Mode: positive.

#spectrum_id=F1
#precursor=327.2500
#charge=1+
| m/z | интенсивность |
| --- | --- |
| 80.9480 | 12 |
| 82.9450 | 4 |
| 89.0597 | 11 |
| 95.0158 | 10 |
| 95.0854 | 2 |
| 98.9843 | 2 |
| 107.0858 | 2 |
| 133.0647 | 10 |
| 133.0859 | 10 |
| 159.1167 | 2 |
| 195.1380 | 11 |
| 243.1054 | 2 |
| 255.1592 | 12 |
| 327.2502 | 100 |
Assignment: The ion is C17H36NaO4+. Another ion of the same compound would help confirm this. Observed at 280 s.

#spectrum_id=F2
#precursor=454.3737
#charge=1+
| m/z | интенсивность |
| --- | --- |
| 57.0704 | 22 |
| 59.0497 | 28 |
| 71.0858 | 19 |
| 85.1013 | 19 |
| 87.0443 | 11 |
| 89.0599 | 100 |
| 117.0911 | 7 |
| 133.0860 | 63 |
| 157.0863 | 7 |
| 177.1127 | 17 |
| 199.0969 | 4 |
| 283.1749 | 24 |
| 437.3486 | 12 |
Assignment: [M+NH4]+ of C23H48O7; a weak lead is CCCCCCCCCCCOCCOCCOCCOCCOCCOCCO or something close to it. Likely class: Organooxygen compounds. Observed at 281 s.
Candidates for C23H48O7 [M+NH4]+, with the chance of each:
- CCCCCCCCCCCOCCOCCOCCOCCOCCOCCO, p=0.67
- other, p=0.33
Annotated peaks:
- 57.0704: C4H9+
- 59.0497: C3H7O+
- 71.0858: C5H11+
- 85.1013: C6H13+
- 87.0443: C4H7O2+
- 89.0599: C4H9O2+
- 117.0911: C6H13O2+
- 133.0860: C6H13O3+
- 157.0863: C8H13O3+
- 177.1127: C8H17O4+
- 199.0969: C10H15O4+
- 283.1749: C12H27O7+ (loss of C11H25N)
- 437.3486: C23H49O7+ (loss of NH3)

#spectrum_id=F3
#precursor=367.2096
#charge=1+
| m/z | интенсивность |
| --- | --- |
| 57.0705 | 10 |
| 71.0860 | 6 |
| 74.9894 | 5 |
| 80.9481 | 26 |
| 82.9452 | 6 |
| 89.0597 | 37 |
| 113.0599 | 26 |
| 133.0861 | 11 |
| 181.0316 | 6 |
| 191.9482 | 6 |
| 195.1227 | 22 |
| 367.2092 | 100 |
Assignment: Ion formula probably C18H32NaO6+. Observed at 278 s.
Annotated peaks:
- 57.0705: C4H9+
- 71.0860: C5H11+
- 89.0597: C4H9O2+
- 113.0599: C6H9O2+
- 133.0861: C6H13O3+
- 195.1227: C8H19O5+ (loss of C10H13NaO)
- 367.2092: C18H32NaO6+ precursor

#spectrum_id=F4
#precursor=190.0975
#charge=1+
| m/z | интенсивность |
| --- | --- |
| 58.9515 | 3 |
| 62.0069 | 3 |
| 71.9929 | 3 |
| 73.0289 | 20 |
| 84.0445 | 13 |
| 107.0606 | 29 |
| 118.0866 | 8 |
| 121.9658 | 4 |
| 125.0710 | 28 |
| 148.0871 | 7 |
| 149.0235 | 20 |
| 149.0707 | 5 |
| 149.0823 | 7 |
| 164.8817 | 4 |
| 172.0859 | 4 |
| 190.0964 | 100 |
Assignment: Ion C10H12N3O+, likely [M+H]+ of C10H11N3O; structure open. Observed at 283 s.
Candidates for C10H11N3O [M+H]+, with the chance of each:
- Cc1cc(C)n2c(=O)cc(C)nc2n1 (in silico), p=0.12
- other, p=0.88
Annotated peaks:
- 84.0445: C4H6NO+ (loss of C6H6N2)
- 107.0606: C6H7N2+ (loss of C4H5NO)
- 125.0710: C6H9N2O+ (loss of C4H3N)
- 148.0871: C8H10N3+ (loss of C2H2O)
- 149.0707: C8H9N2O+ (loss of C2H3N)
- 190.0964: C10H12N3O+ precursor

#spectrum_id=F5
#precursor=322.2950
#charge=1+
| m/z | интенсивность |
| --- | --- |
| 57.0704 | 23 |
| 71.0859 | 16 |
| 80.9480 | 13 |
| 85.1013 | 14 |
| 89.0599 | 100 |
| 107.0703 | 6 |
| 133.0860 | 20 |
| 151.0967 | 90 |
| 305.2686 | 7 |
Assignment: Likely 2-[2-(2-undecoxyethoxy)ethoxy]ethanol, CCCCCCCCCCCOCCOCCOCCO or a close isomer (C17H36O4, [M+NH4]+). Likely class: Organooxygen compounds. Observed at 282 s.
Candidates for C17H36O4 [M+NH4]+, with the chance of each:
- 2-[2-(2-undecoxyethoxy)ethoxy]ethanol, CCCCCCCCCCCOCCOCCOCCO, p=0.72
- other, p=0.28
Annotated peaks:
- 57.0704: C4H9+
- 71.0859: C5H11+
- 85.1013: C6H13+
- 107.0703: C4H11O3+
- 151.0967: C6H15O4+ (loss of C11H25N)
- 305.2686: C17H37O4+ (loss of NH3)

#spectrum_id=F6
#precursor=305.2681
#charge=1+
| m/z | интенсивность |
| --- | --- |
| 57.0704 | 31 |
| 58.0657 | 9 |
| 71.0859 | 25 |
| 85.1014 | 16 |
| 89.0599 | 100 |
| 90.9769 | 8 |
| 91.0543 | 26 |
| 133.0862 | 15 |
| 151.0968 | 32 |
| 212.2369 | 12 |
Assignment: [M+H]+ of C17H36O4; a weak lead is 2-[2-(2-undecoxyethoxy)ethoxy]ethanol, CCCCCCCCCCCOCCOCCOCCO or something close to it. Likely class: Organooxygen compounds. Observed at 281 s.
Candidates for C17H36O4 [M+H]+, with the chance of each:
- 2-[2-(2-undecoxyethoxy)ethoxy]ethanol, CCCCCCCCCCCOCCOCCOCCO, p=0.65
- other, p=0.35
Annotated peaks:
- 57.0704: C4H9+
- 71.0859: C5H11+
- 85.1014: C6H13+
- 91.0543: C7H7+
- 151.0968: C6H15O4+ (loss of C11H22)

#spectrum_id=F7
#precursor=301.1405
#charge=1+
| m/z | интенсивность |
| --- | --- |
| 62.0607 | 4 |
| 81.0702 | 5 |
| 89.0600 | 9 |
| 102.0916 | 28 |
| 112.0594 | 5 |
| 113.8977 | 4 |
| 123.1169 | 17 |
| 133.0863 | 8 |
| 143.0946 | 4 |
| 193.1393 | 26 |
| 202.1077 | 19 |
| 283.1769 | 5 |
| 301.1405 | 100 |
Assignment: Ion formula probably C16H22NaO4+. This scan alone may not settle the call. Observed at 281 s.

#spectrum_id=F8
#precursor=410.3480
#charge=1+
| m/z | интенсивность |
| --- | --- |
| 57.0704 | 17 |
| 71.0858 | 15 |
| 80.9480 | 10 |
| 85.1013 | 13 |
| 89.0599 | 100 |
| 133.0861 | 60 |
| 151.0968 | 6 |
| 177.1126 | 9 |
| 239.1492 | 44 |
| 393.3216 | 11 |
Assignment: [M+NH4]+ of C21H44O6; a weak lead is 2-[2-[2-[2-(2-undecoxyethoxy)ethoxy]ethoxy]ethoxy]ethanol, CCCCCCCCCCCOCCOCCOCCOCCOCCO or something close to it. Likely class: Organooxygen compounds. Observed at 279 s.
Candidates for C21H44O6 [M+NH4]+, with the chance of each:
- 2-[2-[2-[2-(2-undecoxyethoxy)ethoxy]ethoxy]ethoxy]ethanol, CCCCCCCCCCCOCCOCCOCCOCCOCCO, p=0.65
- CC(C)CCCCCCCCOCCOCCOCCOCCOCCO, p=0.05
- other, p=0.30
Annotated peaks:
- 57.0704: C4H9+
- 71.0858: C5H11+
- 85.1013: C6H13+
- 151.0968: C6H15O4+
- 239.1492: C10H23O6+ (loss of C11H25N)
- 393.3216: C21H45O6+ (loss of NH3)

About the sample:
Source given for the study: environmental samples
MS platform: Q Exactive
Preparation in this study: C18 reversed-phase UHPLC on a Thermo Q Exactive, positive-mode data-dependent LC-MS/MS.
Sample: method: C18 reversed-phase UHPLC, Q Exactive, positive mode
Data set: EMP 500 Metabolomics
